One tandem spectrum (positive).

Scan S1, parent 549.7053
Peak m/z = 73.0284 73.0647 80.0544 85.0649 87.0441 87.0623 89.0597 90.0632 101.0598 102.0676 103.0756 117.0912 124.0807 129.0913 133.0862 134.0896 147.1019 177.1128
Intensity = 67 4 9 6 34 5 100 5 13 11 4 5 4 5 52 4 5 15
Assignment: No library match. No confident formula. By mass alone: 129.0913 C7H13O2+, 101.0598 C5H9O2+, 89.0597 C4H9O2+, 87.0441 C4H7O2+, 85.0649 C5H9O+, 73.0284 C3H5O2+. Possible markers: 89.0597 (polyethylene glycol unit). Eluted at 8.5 min.

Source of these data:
Organism: Escherichia coli
Instrument: Orbitrap ID-X
Preparation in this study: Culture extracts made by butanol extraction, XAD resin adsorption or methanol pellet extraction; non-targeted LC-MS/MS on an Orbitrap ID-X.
Sample metadata: medium: M20; method: Orbitrap ID-X LC-MS/MS; extract: XAD resin
Dataset: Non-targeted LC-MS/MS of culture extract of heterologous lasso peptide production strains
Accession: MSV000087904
